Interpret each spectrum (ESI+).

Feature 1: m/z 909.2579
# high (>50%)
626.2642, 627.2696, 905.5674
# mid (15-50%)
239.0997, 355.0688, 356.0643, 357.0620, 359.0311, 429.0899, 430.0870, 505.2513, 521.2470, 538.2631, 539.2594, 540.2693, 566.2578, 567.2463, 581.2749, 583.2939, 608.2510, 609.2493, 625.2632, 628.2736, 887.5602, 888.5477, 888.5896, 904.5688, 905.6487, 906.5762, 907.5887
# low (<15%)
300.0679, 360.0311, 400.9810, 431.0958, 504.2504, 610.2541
Likely siloxane background ion. A better scan would help confirm this. tR 11.7 min.

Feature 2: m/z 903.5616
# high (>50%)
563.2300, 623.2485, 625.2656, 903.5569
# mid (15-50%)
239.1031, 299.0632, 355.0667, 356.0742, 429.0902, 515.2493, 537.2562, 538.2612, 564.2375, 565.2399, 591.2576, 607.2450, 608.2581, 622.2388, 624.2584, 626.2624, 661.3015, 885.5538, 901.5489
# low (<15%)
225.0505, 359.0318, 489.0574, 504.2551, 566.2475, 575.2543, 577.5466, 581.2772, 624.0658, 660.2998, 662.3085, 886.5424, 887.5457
Best ion formula, uncertain: C55H75N4O7+. Class: Tetrapyrroles and derivatives. tR 11.5 min.
Fragment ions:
- m/z 903.5569 precursor
- m/z 887.5457 C55H73N3O7+•
- m/z 885.5538 C55H73N4O6+ (H2O lost)
- m/z 662.3085 C41H44NO7+
- m/z 661.3015 C39H41N4O6+
- m/z 625.2656 C35H37N4O7+
- m/z 624.2584 C35H36N4O7+•
- m/z 623.2485 C35H35N4O7+
- m/z 622.2388 C35H34N4O7+•
- m/z 607.2450 C36H35N2O7+
- m/z 591.2576 C35H35N4O5+
- m/z 581.2772 C34H37N4O5+
- m/z 575.2543 C36H35N2O5+
- m/z 564.2375 C35H34NO6+
- m/z 563.2300 C33H31N4O5+
- m/z 538.2612 C37H34N2O2+•
- m/z 515.2493 C26H35N4O7+
- m/z 504.2551 C34H34NO3+
- m/z 356.0742 C16H12N4O6+•
- m/z 355.0667 C16H11N4O6+
- m/z 299.0632 C10H11N4O7+
- m/z 239.1031 C11H15N2O4+
- m/z 225.0505 C9H9N2O5+

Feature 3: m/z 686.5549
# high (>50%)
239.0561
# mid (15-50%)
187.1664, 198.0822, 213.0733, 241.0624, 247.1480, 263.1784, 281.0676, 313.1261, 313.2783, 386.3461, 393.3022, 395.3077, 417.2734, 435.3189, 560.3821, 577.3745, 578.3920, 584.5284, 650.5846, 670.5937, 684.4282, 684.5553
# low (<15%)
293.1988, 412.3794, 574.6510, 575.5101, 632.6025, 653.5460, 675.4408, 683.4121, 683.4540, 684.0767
Best ion formula, uncertain: C39H76NO8+. A better scan would help confirm this. tR 11.1 min.

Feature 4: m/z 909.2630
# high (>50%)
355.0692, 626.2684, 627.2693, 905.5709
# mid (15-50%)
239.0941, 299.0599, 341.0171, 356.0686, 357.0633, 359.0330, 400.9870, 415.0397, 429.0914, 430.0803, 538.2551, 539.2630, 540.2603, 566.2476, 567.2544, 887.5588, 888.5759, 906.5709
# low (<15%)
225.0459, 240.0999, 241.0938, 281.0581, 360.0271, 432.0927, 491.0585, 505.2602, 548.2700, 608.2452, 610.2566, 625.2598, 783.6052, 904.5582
Likely siloxane background ion. A better scan would help confirm this. tR 11.6 min.

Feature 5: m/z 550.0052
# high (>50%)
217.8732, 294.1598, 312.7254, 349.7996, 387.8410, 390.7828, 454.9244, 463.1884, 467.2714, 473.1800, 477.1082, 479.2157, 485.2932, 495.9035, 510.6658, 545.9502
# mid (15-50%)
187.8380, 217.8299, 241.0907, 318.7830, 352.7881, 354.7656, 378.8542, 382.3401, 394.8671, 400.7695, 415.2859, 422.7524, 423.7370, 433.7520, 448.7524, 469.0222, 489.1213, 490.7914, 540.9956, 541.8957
Likely inorganic or metal-containing ion. tR 12.4 min.

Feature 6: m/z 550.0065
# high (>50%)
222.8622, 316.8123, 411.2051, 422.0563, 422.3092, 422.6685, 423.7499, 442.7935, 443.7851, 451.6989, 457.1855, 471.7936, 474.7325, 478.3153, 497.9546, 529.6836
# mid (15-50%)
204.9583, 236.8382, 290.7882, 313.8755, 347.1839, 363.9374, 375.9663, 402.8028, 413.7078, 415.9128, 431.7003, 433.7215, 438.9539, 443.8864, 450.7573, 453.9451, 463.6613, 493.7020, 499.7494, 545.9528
Likely inorganic or metal-containing ion. tR 12.4 min.

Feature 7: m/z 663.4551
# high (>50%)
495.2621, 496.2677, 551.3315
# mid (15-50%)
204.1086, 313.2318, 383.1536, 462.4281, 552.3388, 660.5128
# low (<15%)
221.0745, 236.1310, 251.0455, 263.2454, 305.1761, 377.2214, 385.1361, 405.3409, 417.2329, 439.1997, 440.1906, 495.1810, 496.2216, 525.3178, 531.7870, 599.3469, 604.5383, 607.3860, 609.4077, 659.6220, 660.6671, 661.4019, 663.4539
Likely formula C42H63O4P ([M+H]+, ion C42H64O4P+). tR 11.3 min.

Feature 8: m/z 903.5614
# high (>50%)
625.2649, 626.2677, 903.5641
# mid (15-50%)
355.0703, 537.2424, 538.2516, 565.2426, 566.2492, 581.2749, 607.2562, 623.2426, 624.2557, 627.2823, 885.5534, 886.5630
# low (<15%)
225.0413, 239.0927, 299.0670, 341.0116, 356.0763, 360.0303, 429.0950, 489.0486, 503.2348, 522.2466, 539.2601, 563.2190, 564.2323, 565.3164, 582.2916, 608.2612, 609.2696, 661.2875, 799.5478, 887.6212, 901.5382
Best ion formula, uncertain: C55H75N4O7+. A better scan would help confirm this. tR 11.5 min.
Fragment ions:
- m/z 903.5641 precursor
- m/z 886.5630 C55H74N4O6+•
- m/z 885.5534 C55H73N4O6+ (H2O lost)
- m/z 661.2875 C40H41N2O7+
- m/z 627.2823 C35H39N4O7+
- m/z 625.2649 C35H37N4O7+
- m/z 624.2557 C35H36N4O7+•
- m/z 609.2696 C35H37N4O6+
- m/z 607.2562 C35H35N4O6+
- m/z 581.2749 C34H37N4O5+
- m/z 566.2492 C33H34N4O5+•
- m/z 565.2426 C33H33N4O5+
- m/z 563.2190 C34H31N2O6+
- m/z 539.2601 C38H35O3+
- m/z 538.2516 C29H36N3O7+
- m/z 503.2348 C33H31N2O3+
- m/z 355.0703 C21H11N2O4+
- m/z 299.0670 C15H11N2O5+
- m/z 239.0927 C13H11N4O+

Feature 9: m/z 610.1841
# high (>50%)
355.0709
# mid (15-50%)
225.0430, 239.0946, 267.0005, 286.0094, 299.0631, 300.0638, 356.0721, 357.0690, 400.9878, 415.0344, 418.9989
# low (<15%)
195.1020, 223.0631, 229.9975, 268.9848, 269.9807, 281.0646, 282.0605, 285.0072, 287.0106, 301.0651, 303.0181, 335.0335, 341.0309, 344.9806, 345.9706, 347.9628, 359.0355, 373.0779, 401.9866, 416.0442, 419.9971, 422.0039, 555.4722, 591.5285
Likely siloxane background ion. A better scan would help confirm this. tR 11.2 min.

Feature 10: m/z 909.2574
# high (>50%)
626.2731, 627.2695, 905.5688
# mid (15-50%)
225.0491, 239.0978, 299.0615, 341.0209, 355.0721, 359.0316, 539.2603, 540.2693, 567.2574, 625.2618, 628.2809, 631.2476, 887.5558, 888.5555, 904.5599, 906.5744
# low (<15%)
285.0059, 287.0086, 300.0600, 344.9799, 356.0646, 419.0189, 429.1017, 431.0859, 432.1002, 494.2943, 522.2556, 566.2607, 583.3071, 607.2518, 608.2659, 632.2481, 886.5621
Likely siloxane background ion. A better scan would help confirm this. tR 11.7 min.

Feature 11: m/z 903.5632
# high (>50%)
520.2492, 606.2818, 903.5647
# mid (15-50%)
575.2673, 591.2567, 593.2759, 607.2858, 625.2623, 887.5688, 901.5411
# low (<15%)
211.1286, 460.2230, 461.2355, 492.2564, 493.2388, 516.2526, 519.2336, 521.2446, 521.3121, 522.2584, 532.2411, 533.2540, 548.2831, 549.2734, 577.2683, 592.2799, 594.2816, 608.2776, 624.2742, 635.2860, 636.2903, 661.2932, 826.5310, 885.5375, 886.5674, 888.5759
Likely formula C55H74N4O7 ([M+H]+, ion C55H75N4O7+). A better scan would help confirm this. tR 12.1 min.
Fragment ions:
- m/z 903.5647 precursor
- m/z 661.2932 C40H41N2O7+
- m/z 635.2860 C37H39N4O6+
- m/z 625.2623 C35H37N4O7+
- m/z 608.2776 C36H38N3O6+
- m/z 606.2818 C38H40NO6+
- m/z 594.2816 C37H40NO6+
- m/z 593.2759 C35H37N4O5+
- m/z 592.2799 C36H38N3O5+
- m/z 577.2683 C36H37N2O5+
- m/z 575.2673 C35H35N4O4+
- m/z 549.2734 C35H37N2O4+
- m/z 532.2411 C30H34N3O6+
- m/z 522.2584 C29H36N3O6+
- m/z 521.3121 C30H41N4O4+
- m/z 521.2446 C33H33N2O4+
- m/z 520.2492 C34H34NO4+
- m/z 519.2336 C29H33N3O6+•
- m/z 516.2526 C35H34NO3+
- m/z 460.2230 C27H30N3O4+
- m/z 211.1286 C7H19N2O5+

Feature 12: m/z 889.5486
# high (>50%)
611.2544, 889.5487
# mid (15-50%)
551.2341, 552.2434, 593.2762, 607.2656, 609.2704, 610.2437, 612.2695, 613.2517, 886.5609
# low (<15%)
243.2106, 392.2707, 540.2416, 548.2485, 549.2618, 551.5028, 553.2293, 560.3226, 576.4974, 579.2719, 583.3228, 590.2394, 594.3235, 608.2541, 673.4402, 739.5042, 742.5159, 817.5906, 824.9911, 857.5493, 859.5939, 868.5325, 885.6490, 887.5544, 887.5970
Best ion formula, uncertain: C54H73N4O7+. A better scan would help confirm this. tR 11.5 min.

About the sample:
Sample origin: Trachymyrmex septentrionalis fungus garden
Mass spectrometer: maXis
Material: fungus garden
Method: C18 reversed phase, ESI, maXis Q-TOF
Extract: dichloromethane/methanol
Study: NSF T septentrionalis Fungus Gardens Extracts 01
